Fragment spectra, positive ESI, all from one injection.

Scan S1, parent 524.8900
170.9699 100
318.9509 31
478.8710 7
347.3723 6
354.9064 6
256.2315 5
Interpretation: Likely inorganic or metal-containing ion. Estimated probability 0.65. Retention time: 0.7 min.

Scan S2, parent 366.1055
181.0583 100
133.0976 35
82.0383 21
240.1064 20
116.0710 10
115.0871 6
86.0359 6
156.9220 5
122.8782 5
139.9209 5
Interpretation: Fragments with one fitting formula: 133.0976 C5H13N2O2+, 116.0710 C5H10NO2+, 115.0871 C5H11N2O+. Formula candidates: C15H20N5O2S2+ (score 0.40, explains 65%). Retention time: 0.7 min.

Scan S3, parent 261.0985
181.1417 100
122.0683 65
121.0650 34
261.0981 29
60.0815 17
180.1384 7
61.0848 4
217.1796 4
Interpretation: Mass differences fit SO3 to 181.1417. Ion formula probably C11H18NO4S+. What was isolated is the M+1 isotope of that ion. Retention time: 0.8 min.

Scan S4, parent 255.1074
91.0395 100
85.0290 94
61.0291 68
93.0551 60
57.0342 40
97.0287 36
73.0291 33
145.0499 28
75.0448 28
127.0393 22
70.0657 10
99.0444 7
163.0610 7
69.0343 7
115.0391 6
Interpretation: Mass differences fit C6H10O5 to 93.0551, C6H12O6 to 75.0448. Fragments with one fitting formula: 163.0610 C6H11O5+, 93.0551 C3H9O3+, 91.0395 C3H7O3+, 85.0290 C4H5O2+, 73.0291 C3H5O2+, 70.0657 C4H8N+. Retention time: 0.8 min.

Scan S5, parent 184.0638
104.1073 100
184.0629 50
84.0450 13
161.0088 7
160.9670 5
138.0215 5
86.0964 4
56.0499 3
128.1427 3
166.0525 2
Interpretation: Mass differences fit SO3 to 104.1073. Fragments: 138.0215 C3H8NO3S+, 104.1073 C5H14NO+, 86.0964 C5H12N+, 84.0450 C4H6NO+. [M+H]+ of C5H13NO4S, probably choline sulfate, C[N+](C)(C)CCOS(=O)(=O)[O-]. Estimated probability 0.80. Retention time: 0.8 min.
Candidates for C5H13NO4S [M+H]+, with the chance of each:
  choline sulfate, C[N+](C)(C)CCOS(=O)(=O)[O-]: 0.80
  not listed: 0.20

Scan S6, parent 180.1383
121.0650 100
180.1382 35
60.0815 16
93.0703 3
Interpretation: Mass differences fit C3H9N to 121.0650. Main product ions: 121.0650 C8H9O+, 60.0815 C3H10N+. [M]+ of C11H18NO, probably Candicine, C[N+](C)(C)CCc1ccc(O)cc1. Estimated probability 0.88. Retention time: 0.8 min.
Candidates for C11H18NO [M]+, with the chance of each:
  Candicine, C[N+](C)(C)CCc1ccc(O)cc1: 0.88
  not listed: 0.12

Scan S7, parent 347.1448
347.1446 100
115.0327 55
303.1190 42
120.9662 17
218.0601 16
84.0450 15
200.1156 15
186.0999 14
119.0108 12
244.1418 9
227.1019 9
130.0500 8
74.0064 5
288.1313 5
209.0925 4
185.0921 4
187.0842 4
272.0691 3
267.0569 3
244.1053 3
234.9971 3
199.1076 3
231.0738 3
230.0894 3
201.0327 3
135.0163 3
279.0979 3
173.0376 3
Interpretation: Assigned ions: 303.1190 C12H19N2O7+, 209.0925 C10H13N2O3+, 199.1076 C9H15N2O3+, 185.0921 C8H13N2O3+, 130.0500 C5H8NO3+, 84.0450 C4H6NO+. Ion formula probably C14H23N2O8+. Retention time: 0.8 min.

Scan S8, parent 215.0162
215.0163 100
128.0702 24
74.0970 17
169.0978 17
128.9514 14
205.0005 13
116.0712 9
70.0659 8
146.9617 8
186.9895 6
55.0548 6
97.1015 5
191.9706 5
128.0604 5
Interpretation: No confident match or formula. Retention time: 0.8 min.

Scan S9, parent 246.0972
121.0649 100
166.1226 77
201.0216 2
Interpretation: Ion formula probably C10H16NO6+. This scan alone may not settle the call. Estimated probability 0.89. Retention time: 0.8 min.

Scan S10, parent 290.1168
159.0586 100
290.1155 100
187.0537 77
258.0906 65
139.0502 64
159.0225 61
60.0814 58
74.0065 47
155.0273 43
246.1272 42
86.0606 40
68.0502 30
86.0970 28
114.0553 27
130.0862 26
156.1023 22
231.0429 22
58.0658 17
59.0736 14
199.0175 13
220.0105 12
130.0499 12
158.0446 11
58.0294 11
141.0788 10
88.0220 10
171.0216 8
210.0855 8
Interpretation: Mass differences fit CH4O to 258.0906, CO2 to 246.1272, C3H9N to 231.0429. Fragments with one fitting formula: 156.1023 C8H14NO2+, 139.0502 C6H7N2O2+, 130.0862 C6H12NO2+, 130.0499 C5H8NO3+, 114.0553 C5H8NO2+, 86.0970 C5H12N+, 86.0606 C4H8NO+, 60.0814 C3H10N+. Commonly read as 86.0970 (leucine or isoleucine immonium), though other structures fit. Retention time: 0.8 min.

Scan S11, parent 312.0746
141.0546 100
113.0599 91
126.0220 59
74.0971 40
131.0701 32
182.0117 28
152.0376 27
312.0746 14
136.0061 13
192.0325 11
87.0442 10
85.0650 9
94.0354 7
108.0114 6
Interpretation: Fragments with one fitting formula: 141.0546 C7H9O3+, 113.0599 C6H9O2+, 87.0442 C4H7O2+, 85.0650 C5H9O+, 74.0971 C4H12N+. Formula candidates: C10H18NO8S+ (score 0.36, explains 75%); C13H15ClN3O4+ (score 0.26, explains 79%); C12H15N3O5P+ (score 0.11, explains 84%). Retention time: 0.8 min.

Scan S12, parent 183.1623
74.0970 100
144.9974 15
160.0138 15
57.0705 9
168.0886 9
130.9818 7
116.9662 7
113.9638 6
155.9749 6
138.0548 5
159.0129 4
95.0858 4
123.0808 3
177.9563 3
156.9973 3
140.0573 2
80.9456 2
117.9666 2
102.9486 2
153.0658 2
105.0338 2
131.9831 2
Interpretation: Fragments with one fitting formula: 74.0970 C4H12N+. Retention time: 0.9 min.

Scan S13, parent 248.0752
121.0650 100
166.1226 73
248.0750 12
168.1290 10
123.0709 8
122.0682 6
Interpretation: Ion formula probably C8H11N5NaO3+. Another ion of the same compound would help confirm this. Estimated probability 0.62. Retention time: 0.9 min.

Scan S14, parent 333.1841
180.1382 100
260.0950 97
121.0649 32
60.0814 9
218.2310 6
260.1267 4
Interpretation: Fragments with one fitting formula: 121.0649 C8H9O+. Formula candidates: C15H29N2O4S+ (score 0.08, explains 44%). Retention time: 0.9 min.

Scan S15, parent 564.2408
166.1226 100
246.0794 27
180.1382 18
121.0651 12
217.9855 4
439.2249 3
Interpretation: Fragments with one fitting formula: 166.1226 C10H16NO+, 121.0651 C8H9O+. Retention time: 1.0 min.

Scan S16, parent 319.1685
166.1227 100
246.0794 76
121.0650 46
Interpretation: Fragments with one fitting formula: 166.1227 C10H16NO+, 121.0650 C8H9O+. Retention time: 1.0 min.

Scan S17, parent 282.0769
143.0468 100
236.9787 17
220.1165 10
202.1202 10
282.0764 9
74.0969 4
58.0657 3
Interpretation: Ion C11H17NNaO4S+, likely [M+Na]+ of C11H17NO4S; structure open. Another ion of the same compound would help confirm this. Estimated probability 0.85. Retention time: 1.0 min.

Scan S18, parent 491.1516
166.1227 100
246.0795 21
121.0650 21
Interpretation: Ion C20H31N2O8S2+, likely [2M+H]+ of C10H15NO4S; structure open. Likely class: Organic sulfuric acids and derivatives. Another ion of the same compound would help confirm this. Estimated probability 0.86. Retention time: 1.1 min.

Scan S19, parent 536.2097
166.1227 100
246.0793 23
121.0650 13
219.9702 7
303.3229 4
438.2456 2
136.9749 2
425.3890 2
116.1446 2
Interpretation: Fragments with one fitting formula: 166.1227 C10H16NO+, 121.0650 C8H9O+. Retention time: 1.1 min.

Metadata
Sample origin: Chondrus crispus
Instrument: Q Exactive HF
Study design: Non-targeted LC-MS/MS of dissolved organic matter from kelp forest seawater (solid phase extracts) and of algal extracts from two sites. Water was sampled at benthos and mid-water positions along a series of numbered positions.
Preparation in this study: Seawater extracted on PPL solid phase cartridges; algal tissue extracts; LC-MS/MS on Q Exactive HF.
Material: algal tissue extract
Setting: kelp forest site 2
Study: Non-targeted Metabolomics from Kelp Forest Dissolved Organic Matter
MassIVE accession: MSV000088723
